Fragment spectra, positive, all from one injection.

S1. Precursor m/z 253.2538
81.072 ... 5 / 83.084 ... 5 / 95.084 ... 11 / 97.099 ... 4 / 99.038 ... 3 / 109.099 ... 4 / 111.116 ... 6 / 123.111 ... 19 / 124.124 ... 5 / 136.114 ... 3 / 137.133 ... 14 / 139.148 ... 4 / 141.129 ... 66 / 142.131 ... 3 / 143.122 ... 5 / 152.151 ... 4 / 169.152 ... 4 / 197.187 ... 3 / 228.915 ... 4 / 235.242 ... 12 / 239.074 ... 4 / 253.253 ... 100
The ion is C17H33O+. This scan alone may not settle the call. RT 6.6 min.

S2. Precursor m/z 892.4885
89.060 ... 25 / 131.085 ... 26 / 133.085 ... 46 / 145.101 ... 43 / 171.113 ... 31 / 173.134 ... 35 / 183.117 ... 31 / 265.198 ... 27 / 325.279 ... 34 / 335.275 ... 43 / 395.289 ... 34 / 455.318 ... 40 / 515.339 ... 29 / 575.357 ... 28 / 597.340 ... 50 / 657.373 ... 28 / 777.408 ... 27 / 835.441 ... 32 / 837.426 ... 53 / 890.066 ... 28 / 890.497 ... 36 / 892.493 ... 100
Best ion formula, uncertain: C43H74NO18+. Another ion of the same compound would help confirm this. RT 6.6 min.
Peaks: 89.060 C4H9O2+; 131.085 C10H11+; 145.101 C11H13+; 183.117 C14H15+; 515.339 C24H51O11+; 575.357 C33H51O8+; 657.373 C33H55NO12+•; 777.408 C41H61O14+; 892.493 precursor

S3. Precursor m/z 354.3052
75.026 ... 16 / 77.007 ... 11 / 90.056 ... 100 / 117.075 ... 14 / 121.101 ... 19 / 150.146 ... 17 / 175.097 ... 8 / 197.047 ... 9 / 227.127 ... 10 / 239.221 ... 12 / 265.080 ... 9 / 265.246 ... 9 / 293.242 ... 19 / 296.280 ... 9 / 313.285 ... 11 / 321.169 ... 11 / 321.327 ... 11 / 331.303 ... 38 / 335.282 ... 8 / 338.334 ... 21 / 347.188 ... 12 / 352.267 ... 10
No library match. No confident formula. By mass alone: 121.101 C9H13+, 90.056 C3H8NO2+. RT 7.1 min.

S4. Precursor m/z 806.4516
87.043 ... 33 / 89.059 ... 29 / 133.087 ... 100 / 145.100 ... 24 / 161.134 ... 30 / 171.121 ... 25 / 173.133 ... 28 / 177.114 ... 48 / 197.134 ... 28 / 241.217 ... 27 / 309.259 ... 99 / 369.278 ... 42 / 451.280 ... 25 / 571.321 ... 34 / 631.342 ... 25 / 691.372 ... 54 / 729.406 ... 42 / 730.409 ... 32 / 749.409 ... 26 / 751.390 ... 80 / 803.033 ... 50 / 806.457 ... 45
Best ion formula, uncertain: C39H68NO16+. Another ion of the same compound would help confirm this. RT 6.5 min.

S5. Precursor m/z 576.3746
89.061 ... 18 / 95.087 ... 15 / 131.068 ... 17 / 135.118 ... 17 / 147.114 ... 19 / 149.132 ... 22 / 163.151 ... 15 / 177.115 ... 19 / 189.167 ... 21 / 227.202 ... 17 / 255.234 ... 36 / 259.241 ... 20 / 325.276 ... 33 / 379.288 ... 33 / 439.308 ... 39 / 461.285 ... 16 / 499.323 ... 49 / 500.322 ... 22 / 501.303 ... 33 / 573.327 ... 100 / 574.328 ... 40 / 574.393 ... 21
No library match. No confident formula. By mass alone: 149.132 C11H17+. RT 6.7 min.

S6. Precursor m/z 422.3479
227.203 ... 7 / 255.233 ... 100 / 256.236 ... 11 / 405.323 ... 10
Best ion formula, uncertain: C22H48NO6+. Another ion of the same compound would help confirm this. Some main peaks are unassigned, so the spectrum may be mixed. RT 7.0 min.

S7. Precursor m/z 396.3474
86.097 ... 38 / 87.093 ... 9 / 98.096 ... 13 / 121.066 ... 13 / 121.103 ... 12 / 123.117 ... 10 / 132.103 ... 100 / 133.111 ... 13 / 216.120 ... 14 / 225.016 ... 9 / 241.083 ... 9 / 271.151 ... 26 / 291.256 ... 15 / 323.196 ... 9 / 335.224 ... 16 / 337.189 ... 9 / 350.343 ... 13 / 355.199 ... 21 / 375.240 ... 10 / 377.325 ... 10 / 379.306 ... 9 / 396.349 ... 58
The ion is C24H46NO3+. RT 6.5 min.

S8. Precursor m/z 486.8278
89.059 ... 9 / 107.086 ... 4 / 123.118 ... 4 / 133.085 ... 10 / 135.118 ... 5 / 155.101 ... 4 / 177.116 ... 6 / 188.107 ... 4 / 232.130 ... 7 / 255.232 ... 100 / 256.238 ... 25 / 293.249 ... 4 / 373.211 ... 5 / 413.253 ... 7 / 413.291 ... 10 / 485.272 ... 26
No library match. No confident formula. By mass alone: 135.118 C10H15+, 89.059 C4H9O2+. RT 6.8 min.

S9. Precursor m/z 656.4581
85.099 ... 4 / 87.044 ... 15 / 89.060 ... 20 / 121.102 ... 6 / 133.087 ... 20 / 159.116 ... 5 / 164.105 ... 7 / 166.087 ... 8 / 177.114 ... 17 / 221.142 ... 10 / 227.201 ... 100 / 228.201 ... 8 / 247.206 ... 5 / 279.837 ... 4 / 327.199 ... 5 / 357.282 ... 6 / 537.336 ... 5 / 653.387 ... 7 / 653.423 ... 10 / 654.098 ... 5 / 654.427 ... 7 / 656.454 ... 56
Best ion formula, uncertain: C32H66NO12+. RT 6.8 min.
Peaks: 87.044 C4H7O2+; 89.060 C4H9O2+; 159.116 C12H15+; 166.087 C9H12NO2+; 227.201 C14H27O2+; 247.206 C17H27O+; 327.199 C14H31O8+; 656.454 precursor

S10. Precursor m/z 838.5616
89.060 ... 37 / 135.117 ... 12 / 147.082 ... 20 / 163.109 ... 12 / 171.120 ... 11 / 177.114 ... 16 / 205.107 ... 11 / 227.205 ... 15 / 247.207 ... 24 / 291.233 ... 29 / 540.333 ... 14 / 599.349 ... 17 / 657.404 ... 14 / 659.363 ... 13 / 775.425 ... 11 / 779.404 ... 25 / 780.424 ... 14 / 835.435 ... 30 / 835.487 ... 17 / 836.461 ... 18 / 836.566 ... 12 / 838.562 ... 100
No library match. No confident formula. By mass alone: 135.117 C10H15+, 89.060 C4H9O2+. Often a marker: 89.060 (polyethylene glycol unit); isomers are possible. RT 6.7 min.

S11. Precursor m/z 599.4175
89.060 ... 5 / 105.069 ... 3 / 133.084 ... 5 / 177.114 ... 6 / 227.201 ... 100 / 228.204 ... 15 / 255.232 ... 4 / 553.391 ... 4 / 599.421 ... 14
Best ion formula, uncertain: C33H59O9+. This scan alone may not settle the call. RT 6.7 min.
Structure candidates for C33H60O10 [M+H-H2O]+, most likely first: Nonoxynol-9, CCCCCCCCCc1ccc(OCCOCCOCCOCCOCCOCCOCCOCCOCCO)cc1 (21%); something else (79%)
Peaks: 227.201 C14H27O2+; 255.232 C16H31O2+

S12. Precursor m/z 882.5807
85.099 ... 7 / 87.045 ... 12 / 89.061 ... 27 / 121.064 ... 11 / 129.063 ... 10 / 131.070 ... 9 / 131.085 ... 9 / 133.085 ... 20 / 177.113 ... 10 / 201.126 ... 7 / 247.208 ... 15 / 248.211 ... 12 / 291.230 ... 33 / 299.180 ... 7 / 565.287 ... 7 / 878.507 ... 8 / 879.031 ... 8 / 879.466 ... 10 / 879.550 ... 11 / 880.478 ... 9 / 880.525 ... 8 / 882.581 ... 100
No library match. No confident formula. By mass alone: 131.085 C10H11+, 131.070 C6H11O3+, 87.045 C4H7O2+. RT 6.7 min.

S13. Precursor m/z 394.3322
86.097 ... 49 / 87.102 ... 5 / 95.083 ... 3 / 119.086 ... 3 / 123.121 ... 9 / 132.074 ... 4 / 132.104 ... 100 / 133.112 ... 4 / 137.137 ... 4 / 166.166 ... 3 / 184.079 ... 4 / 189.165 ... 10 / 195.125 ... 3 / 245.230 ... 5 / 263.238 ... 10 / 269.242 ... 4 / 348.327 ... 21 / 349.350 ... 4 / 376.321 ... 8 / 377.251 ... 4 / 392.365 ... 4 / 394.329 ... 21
The ion is C24H44NO3+. This scan alone may not settle the call. Some main peaks are unassigned, so the spectrum may be mixed. RT 7.2 min.

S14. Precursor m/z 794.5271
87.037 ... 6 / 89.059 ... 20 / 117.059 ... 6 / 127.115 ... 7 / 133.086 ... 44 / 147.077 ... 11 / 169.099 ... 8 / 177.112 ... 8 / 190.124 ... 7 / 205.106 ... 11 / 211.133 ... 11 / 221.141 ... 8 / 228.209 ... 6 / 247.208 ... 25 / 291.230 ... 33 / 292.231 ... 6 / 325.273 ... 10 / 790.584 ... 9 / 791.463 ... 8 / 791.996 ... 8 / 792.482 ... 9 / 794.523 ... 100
Best ion formula, uncertain: C40H76NO14+. RT 6.7 min.

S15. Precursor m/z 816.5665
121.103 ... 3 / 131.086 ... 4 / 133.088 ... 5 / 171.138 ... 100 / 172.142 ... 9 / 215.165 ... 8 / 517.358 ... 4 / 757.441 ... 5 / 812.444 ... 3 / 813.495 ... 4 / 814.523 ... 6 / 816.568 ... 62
Tentatively CCCCCCCC(=O)OCCOCCOCCOCCOCCOCCOCCOCCOCCOCCOCCOCCOC(=O)CCCCCCC or a related isomer (C40H78O15, [M+NH4]+). This scan alone may not settle the call. RT 7.0 min.
Structure candidates for C40H78O15 [M+NH4]+, most likely first: CCCCCCCC(=O)OCCOCCOCCOCCOCCOCCOCCOCCOCCOCCOCCOCCOC(=O)CCCCCCC (39%); CCCCCCCCCC(=O)OCCOCCOCCOCCOCCOCCOCCOCCOCCOCCOCCOCCOC(=O)CCCCC (10%); CCCCC(CC)C(=O)OCCOCCOCCOCCOCCOCCOCCOCCOCCOCCOCCOCCOC(=O)C(CC)CCCC (10%); CCCCCCCC(=O)OCCOCCOCCOCCOCCOCCOCCOCCOCCOCCOCCOCCOC(=O)C(CC)CCCC (8%); something else (33%)
Peaks: 171.138 C10H19O2+; 215.165 C12H23O3+; 816.568 precursor

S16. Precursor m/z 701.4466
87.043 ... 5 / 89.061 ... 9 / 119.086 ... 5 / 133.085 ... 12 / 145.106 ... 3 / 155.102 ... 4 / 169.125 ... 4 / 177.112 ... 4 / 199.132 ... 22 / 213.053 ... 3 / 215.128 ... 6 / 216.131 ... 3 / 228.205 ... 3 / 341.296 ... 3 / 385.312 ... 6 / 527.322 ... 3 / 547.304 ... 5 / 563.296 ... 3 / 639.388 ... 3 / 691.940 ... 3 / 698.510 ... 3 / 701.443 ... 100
Best ion formula, uncertain: C35H66NaO12+. Another ion of the same compound would help confirm this. RT 7.0 min.

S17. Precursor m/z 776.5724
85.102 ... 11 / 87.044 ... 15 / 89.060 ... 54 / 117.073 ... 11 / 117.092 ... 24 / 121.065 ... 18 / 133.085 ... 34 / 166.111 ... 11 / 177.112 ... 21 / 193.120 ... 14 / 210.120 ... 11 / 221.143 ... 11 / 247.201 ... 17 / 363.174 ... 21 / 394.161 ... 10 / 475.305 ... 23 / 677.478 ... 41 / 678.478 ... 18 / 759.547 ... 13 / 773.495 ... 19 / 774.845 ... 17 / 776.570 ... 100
Best ion formula, uncertain: C38H82NO14+. This scan alone may not settle the call. RT 6.5 min.
Peaks: 85.102 C6H13+; 87.044 C4H7O2+; 89.060 C4H9O2+; 117.092 C6H13O2+; 121.065 C8H9O+; 677.478 C36H69O11+ loss of C2H13NO3; 678.478 C35H68NO11+ loss of C3H14O3; 759.547 C38H79O14+ loss of NH3; 776.570 precursor

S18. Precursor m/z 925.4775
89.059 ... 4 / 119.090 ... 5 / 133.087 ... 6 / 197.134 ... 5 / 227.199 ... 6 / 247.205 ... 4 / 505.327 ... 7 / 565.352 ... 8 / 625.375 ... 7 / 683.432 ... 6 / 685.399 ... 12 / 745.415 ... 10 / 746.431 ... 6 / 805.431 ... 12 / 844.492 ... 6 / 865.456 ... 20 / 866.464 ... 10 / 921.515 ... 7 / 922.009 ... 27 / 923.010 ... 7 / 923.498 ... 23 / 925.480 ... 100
Best ion formula, uncertain: C45H74NaO18+. RT 7.0 min.
Peaks: 89.059 C4H9O2+; 247.205 C17H27O+; 505.327 C31H46NaO4+; 925.480 precursor

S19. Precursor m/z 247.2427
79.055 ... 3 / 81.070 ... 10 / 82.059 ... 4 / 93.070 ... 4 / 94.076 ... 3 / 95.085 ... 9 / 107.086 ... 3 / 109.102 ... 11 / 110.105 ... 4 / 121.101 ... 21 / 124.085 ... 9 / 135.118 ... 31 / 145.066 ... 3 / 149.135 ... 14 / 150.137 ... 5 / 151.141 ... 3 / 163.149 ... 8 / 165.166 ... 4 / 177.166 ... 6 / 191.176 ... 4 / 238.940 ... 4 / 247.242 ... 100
Best ion formula, uncertain: C18H31+. This scan alone may not settle the call. RT 6.5 min.

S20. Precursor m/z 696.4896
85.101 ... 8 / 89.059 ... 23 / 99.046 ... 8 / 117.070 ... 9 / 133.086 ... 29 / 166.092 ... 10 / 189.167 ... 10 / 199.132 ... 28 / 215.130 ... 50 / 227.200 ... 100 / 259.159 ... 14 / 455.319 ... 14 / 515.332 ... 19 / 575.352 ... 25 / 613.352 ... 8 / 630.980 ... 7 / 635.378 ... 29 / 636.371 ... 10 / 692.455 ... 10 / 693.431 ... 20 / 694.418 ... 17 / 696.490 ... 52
Best ion formula, uncertain: C35H70NO12+. This scan alone may not settle the call. RT 7.0 min.
Peaks: 85.101 C6H13+; 89.059 C4H9O2+; 117.070 C9H9+; 199.132 C11H19O3+; 215.130 C14H17NO+•; 227.200 C14H27O2+; 455.319 C22H47O9+; 696.490 precursor

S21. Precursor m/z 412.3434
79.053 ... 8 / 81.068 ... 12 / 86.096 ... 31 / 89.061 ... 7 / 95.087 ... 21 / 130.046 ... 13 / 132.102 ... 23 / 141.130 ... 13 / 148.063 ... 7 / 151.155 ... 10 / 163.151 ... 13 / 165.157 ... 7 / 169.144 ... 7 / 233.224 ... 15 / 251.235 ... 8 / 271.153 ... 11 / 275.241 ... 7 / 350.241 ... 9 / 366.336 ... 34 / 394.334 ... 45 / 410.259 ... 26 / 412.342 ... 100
The ion is C24H46NO4+. RT 6.7 min.

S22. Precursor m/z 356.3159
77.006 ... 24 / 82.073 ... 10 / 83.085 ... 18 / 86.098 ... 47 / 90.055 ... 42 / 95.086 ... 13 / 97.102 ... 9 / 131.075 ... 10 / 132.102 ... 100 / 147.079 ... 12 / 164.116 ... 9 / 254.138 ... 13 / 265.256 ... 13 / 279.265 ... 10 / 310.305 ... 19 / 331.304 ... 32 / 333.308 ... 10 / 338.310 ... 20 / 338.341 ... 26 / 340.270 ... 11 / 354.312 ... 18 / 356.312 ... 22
The ion is C21H42NO3+. RT 7.1 min.

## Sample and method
Organism or sample type: Homo sapiens
Acquired on: maXis impact HD
Sample: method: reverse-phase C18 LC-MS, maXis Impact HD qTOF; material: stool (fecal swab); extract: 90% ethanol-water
Data set: American Gut Phase 1 - Metabolomics
Tags: human, stool, fecal, metabolome
